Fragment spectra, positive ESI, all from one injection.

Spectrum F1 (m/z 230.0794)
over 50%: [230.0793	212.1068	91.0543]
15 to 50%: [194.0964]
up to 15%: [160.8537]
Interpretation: Composition C11H13NNaO3+; not identified further. Another ion of the same compound would help confirm this. Retention 392 s.

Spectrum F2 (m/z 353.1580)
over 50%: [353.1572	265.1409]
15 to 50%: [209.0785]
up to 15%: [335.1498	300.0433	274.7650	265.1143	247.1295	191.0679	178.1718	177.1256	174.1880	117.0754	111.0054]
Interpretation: Likely formula C16H26O7 ([M+Na]+, ion C16H26NaO7+). Retention 393 s.
Assigned peaks: m/z 111.0054 C3H4NaO3+; m/z 191.0679 C9H12NaO3+; m/z 209.0785 C9H14NaO4+; m/z 247.1295 C13H20NaO3+; m/z 265.1409 C13H22NaO4+ (loss of C3H4O3); m/z 353.1572 C16H26NaO7+ precursor

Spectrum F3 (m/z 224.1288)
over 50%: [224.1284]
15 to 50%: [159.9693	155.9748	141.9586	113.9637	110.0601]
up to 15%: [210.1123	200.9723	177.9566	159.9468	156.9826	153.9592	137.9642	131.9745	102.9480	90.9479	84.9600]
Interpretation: Best ion formula, uncertain: C12H18NO3+. This scan alone may not settle the call. Retention 372 s.

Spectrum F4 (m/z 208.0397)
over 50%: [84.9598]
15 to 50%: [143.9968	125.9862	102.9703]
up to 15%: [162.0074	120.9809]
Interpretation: Likely calcium adduct ion: CaC7H10N3O2+. Retention 372 s.

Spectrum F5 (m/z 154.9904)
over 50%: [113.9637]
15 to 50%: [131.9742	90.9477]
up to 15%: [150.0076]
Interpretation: Likely iron adduct ion: FeC4H7N2O+. Retention 364 s.

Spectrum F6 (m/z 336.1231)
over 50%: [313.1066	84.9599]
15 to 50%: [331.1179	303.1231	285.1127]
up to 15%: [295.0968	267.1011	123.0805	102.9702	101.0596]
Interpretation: Likely calcium adduct ion: CaC14H22N3O4+. Retention 388 s.

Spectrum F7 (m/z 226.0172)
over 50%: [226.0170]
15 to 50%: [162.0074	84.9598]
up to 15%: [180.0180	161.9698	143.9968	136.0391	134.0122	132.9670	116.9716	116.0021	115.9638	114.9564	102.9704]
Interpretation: Likely calcium adduct ion: CaC3H12N3O4S+. Retention 380 s.

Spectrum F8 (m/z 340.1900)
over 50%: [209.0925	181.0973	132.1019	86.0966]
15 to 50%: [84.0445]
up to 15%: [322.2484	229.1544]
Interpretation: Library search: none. Formula: undetermined. By mass alone: 132.1019 C6H14NO2+, 86.0966 C5H12N+, 84.0445 C4H6NO+. Retention 369 s.

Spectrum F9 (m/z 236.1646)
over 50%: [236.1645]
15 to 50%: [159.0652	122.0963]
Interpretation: Likely formula C14H21NO2 ([M+H]+, ion C14H22NO2+). Retention 390 s.
Assigned peaks: m/z 122.0963 C8H12N+; m/z 236.1645 C14H22NO2+ precursor

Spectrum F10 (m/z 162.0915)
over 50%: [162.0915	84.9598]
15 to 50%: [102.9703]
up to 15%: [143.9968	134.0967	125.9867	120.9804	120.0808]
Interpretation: Best ion formula, uncertain: C10H12NO+. Some main peaks are unassigned, so the spectrum may be mixed. Retention 371 s.

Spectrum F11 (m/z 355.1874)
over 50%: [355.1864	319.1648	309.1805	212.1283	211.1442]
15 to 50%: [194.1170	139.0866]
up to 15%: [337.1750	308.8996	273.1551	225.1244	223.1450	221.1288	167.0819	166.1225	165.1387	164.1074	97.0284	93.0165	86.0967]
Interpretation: Likely formula C17H26N2O6 ([M+H]+, ion C17H27N2O6+). Retention 379 s.
Ranked candidates for C17H26N2O6 [M+H]+: CC(C)CC1C(=O)N2CCCC2C2(O)OC(C(=O)O)(C(C)C)C(=O)N12 (0.27); other (0.73)
Assigned peaks: m/z 97.0284 C5H5O2+; m/z 139.0866 C7H11N2O+; m/z 164.1074 C10H14NO+; m/z 166.1225 C10H16NO+; m/z 167.0819 C8H11N2O2+; m/z 194.1170 C11H16NO2+; m/z 211.1442 C11H19N2O2+; m/z 212.1283 C11H18NO3+; m/z 221.1288 C12H17N2O2+; m/z 223.1450 C12H19N2O2+; m/z 309.1805 C16H25N2O4+ (loss of CH2O2); m/z 319.1648 C17H23N2O4+ (loss of 2 H2O); m/z 337.1750 C17H25N2O5+ (loss of H2O); m/z 355.1864 C17H27N2O6+ precursor

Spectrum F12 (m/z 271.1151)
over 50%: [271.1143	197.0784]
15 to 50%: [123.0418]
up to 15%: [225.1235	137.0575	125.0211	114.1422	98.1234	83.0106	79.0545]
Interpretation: Best ion formula, uncertain: C11H20NaO6+. Retention 359 s.
Assigned peaks: m/z 79.0545 C6H7+; m/z 83.0106 C2H4NaO2+; m/z 123.0418 C5H8NaO2+; m/z 125.0211 C4H6NaO3+; m/z 137.0575 C6H10NaO2+; m/z 197.0784 C8H14NaO4+ (loss of C3H6O2); m/z 271.1143 C11H20NaO6+ precursor

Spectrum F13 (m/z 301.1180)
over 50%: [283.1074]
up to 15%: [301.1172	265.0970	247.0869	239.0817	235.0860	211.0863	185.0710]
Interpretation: [M+H]+ of C16H16N2O4; best candidate, uncertain: 3,4,5-trihydroxy-1-(9H-pyrido[3,4-b]indol-1-yl)pentan-1-one, O=C(CC(O)C(O)CO)c1nccc2c1[nH]c1ccccc12. Likely class: Harmala alkaloids. Retention 393 s.
Ranked candidates for C16H16N2O4 [M+H]+: 3,4,5-trihydroxy-1-(9H-pyrido[3,4-b]indol-1-yl)pentan-1-one, O=C(CC(O)C(O)CO)c1nccc2c1[nH]c1ccccc12 (0.64); 3,4,5-trihydroxy-2-(9H-pyrido[3,4-b]indol-1-yl)pentanal, O=CC(c1nccc2c1[nH]c1ccccc12)C(O)C(O)CO (0.03); other (0.33)
Assigned peaks: m/z 185.0710 C11H9N2O+; m/z 211.0863 C13H11N2O+ (loss of C3H6O3); m/z 239.0817 C14H11N2O2+ (loss of C2H6O2); m/z 247.0869 C16H11N2O+ (loss of 3 H2O); m/z 265.0970 C16H13N2O2+ (loss of 2 H2O); m/z 283.1074 C16H15N2O3+ (loss of H2O); m/z 301.1172 C16H17N2O4+ precursor

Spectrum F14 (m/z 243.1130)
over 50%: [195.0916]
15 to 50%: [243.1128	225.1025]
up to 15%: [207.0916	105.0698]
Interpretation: [M+H]+ of C14H14N2O2; best candidate, uncertain: Fusarindole C, OCCC(O)c1nccc2c1[nH]c1ccccc12. Retention 381 s.
Ranked candidates for C14H14N2O2 [M+H]+: Fusarindole C, OCCC(O)c1nccc2c1[nH]c1ccccc12 (0.67); other (0.33)
Assigned peaks: m/z 105.0698 C8H9+; m/z 195.0916 C13H11N2+ (loss of CH4O2); m/z 225.1025 C14H13N2O+ (loss of H2O); m/z 243.1128 C14H15N2O2+ precursor

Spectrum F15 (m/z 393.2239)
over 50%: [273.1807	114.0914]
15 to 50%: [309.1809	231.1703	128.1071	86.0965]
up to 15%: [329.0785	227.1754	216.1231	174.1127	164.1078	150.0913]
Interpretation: Likely formula C17H32N2O8 ([M+H]+, ion C17H33N2O8+). Retention 388 s.
Assigned peaks: m/z 86.0965 C5H12N+; m/z 114.0914 C6H12NO+; m/z 128.1071 C7H14NO+; m/z 216.1231 C10H18NO4+; m/z 227.1754 C12H23N2O2+; m/z 231.1703 C11H23N2O3+; m/z 273.1807 C13H25N2O4+; m/z 309.1809 C16H25N2O4+ (loss of CH8O4)

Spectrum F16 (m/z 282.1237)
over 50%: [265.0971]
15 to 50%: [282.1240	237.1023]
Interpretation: Likely formula C16H15N3O2 ([M+H]+, ion C16H16N3O2+). Retention 368 s.
Ranked candidates for C16H15N3O2 [M+H]+: O=C1NC(=Cc2c[nH]c3ccccc23)C(=O)N2CCCC12 (0.27); other (0.73)
Assigned peaks: m/z 237.1023 C15H13N2O+ (loss of CH3NO); m/z 265.0971 C16H13N2O2+ (loss of NH3); m/z 282.1240 C16H16N3O2+ precursor

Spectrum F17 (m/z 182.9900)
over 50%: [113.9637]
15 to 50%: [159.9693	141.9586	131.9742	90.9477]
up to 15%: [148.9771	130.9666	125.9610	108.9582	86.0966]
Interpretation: Likely inorganic or metal-containing ion. Retention 369 s.

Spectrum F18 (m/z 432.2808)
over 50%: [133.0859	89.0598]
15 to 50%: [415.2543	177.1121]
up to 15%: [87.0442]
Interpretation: [M+NH4]+ of C18H38O10, probably Nonaethylene glycol, OCCOCCOCCOCCOCCOCCOCCOCCOCCO. Likely class: Organooxygen compounds. Retention 387 s.
Ranked candidates for C18H38O10 [M+NH4]+: Nonaethylene glycol, OCCOCCOCCOCCOCCOCCOCCOCCOCCO (0.88); other (0.12)
Assigned peaks: m/z 87.0442 C4H7O2+; m/z 89.0598 C4H9O2+; m/z 133.0859 C6H13O3+; m/z 177.1121 C8H17O4+; m/z 415.2543 C18H39O10+ (loss of NH3)

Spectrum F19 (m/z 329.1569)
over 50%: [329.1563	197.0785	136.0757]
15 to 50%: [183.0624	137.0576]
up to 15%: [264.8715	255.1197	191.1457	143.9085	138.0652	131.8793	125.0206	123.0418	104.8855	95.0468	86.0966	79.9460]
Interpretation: Best ion formula, uncertain: C14H26NaO7+. This scan alone may not settle the call. Retention 361 s.
Assigned peaks: m/z 95.0468 C4H8NaO+; m/z 123.0418 C5H8NaO2+; m/z 125.0206 C4H6NaO3+; m/z 137.0576 C6H10NaO2+; m/z 183.0624 C7H12NaO4+; m/z 197.0785 C8H14NaO4+; m/z 255.1197 C11H20NaO5+ (loss of C3H6O2); m/z 329.1563 C14H26NaO7+ precursor

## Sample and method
Mass spectrometer: Q-Exactive
Preparation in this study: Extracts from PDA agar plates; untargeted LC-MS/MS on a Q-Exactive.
Medium: PDA agar
Run type: medium control
Dataset: Fusarium - Serratia Interaction
Keywords: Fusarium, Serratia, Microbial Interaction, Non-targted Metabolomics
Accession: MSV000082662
